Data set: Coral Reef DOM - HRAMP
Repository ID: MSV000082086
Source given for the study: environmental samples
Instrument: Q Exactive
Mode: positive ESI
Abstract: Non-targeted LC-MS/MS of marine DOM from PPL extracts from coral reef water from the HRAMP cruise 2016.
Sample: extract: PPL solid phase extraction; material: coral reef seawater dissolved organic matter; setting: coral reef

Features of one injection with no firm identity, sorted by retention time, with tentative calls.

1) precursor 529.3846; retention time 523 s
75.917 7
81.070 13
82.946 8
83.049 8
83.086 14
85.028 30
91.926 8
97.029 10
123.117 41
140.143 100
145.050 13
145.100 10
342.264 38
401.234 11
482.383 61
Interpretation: Fragments with one fitting formula: 140.143 C9H18N+, 123.117 C9H15+, 97.029 C5H5O2+, 85.028 C4H5O2+, 83.086 C6H11+, 83.049 C5H7O+, 81.070 C6H9+. No formula scored well. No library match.

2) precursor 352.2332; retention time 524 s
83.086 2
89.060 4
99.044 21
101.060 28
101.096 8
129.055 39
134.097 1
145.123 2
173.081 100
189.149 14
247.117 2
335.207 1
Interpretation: Fragments with one fitting formula: 129.055 C6H9O3+, 101.096 C6H13O+, 101.060 C5H9O2+, 99.044 C5H7O2+. No formula scored well. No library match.

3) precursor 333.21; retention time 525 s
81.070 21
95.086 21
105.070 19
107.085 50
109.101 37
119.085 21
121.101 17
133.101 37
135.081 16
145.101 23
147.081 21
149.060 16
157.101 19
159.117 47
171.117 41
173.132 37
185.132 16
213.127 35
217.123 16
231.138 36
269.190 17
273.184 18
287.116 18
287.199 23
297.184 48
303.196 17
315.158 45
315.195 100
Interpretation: Fragments with one fitting formula: 173.132 C13H17+, 171.117 C13H15+, 159.117 C12H15+, 145.101 C11H13+, 133.101 C10H13+, 119.085 C9H11+, 109.101 C8H13+, 107.085 C8H11+. No formula scored well. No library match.

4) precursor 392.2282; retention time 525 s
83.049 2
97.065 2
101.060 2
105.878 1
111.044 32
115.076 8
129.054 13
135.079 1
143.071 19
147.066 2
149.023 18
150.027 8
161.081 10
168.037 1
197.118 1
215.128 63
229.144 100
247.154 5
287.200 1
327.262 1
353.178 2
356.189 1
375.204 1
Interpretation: Fragments with one fitting formula: 161.081 C7H13O4+, 143.071 C7H11O3+, 129.054 C6H9O3+, 115.076 C6H11O2+, 111.044 C6H7O2+. No formula scored well. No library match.

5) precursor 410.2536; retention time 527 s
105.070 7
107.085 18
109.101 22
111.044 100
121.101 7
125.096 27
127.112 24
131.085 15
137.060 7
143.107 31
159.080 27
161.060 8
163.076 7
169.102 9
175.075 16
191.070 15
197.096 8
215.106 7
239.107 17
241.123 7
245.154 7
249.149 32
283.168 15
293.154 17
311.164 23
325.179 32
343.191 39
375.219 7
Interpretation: Fragments with one fitting formula: 169.102 C13H13+, 143.107 C8H15O2+, 131.085 C10H11+, 127.112 C8H15O+, 125.096 C8H13O+, 111.044 C6H7O2+, 109.101 C8H13+, 107.085 C8H11+. No formula scored well. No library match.

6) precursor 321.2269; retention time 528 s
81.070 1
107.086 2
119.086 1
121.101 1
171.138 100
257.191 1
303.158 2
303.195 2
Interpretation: Fragments with one fitting formula: 171.138 C10H19O2+. No formula scored well. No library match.

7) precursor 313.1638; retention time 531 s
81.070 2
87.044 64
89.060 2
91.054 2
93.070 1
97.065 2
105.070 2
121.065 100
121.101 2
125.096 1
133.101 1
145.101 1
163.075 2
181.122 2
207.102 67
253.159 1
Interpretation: Fragments with one fitting formula: 121.065 C8H9O+, 87.044 C4H7O2+. No formula scored well. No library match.

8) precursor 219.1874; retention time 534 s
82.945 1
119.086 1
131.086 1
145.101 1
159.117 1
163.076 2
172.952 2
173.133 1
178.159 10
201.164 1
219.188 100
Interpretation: Fragments with one fitting formula: 173.133 C13H17+, 159.117 C12H15+, 145.101 C11H13+, 131.086 C10H11+. No formula scored well. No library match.

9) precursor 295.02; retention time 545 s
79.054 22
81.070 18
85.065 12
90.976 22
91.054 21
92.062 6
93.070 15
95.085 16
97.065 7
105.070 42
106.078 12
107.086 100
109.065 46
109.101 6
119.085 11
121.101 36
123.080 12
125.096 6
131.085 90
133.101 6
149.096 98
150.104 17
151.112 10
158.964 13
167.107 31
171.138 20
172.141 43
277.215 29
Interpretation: Fragments with one fitting formula: 109.065 C7H9O+, 97.065 C6H9O+, 93.070 C7H9+, 91.054 C7H7+, 85.065 C5H9O+, 81.070 C6H9+, 79.054 C6H7+. Often a marker: 91.054 (benzyl or tropylium); isomers are possible. No formula scored well. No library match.

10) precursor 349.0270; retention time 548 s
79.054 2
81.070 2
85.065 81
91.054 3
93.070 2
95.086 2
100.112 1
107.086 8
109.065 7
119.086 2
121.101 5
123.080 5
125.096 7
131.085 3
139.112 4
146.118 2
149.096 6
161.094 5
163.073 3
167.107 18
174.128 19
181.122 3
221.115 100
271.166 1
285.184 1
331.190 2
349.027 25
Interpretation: Fragments with one fitting formula: 125.096 C8H13O+, 123.080 C8H11O+, 109.065 C7H9O+, 107.086 C8H11+, 85.065 C5H9O+. No formula scored well. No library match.

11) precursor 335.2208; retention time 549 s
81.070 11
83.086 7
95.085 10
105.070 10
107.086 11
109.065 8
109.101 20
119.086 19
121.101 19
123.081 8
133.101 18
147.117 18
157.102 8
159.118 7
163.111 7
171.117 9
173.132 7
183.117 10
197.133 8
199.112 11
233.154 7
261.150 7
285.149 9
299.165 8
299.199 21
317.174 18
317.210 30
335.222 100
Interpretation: Fragments with one fitting formula: 147.117 C11H15+, 133.101 C10H13+, 121.101 C9H13+, 119.086 C9H11+, 109.101 C8H13+, 107.086 C8H11+, 95.085 C7H11+, 81.070 C6H9+. No formula scored well. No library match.

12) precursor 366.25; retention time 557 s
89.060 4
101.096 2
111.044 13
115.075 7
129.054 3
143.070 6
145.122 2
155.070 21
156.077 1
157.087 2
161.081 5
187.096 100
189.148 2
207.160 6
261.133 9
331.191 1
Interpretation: Fragments with one fitting formula: 155.070 C8H11O3+, 143.070 C7H11O3+, 115.075 C6H11O2+, 111.044 C6H7O2+. No formula scored well. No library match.

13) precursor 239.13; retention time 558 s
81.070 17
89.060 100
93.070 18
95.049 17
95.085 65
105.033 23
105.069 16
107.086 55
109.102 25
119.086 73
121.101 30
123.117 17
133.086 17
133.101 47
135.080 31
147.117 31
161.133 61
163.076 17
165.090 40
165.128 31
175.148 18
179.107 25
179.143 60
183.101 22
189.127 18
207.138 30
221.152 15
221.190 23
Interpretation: Fragments with one fitting formula: 165.128 C11H17O+, 161.133 C12H17+, 147.117 C11H15+, 133.101 C10H13+, 119.086 C9H11+, 107.086 C8H11+, 95.085 C7H11+, 89.060 C4H9O2+. Often a marker: 89.060 (polyethylene glycol unit); isomers are possible. No formula scored well. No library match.

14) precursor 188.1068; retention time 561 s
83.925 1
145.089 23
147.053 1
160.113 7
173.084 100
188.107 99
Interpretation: Fragments with one fitting formula: 160.113 C11H14N+. No formula scored well. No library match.

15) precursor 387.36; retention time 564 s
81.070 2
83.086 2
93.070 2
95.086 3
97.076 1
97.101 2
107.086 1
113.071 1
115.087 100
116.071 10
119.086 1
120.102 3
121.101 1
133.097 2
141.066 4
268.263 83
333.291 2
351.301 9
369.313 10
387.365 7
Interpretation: Fragments with one fitting formula: 116.071 C5H10NO2+, 115.087 C5H11N2O+. No formula scored well. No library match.
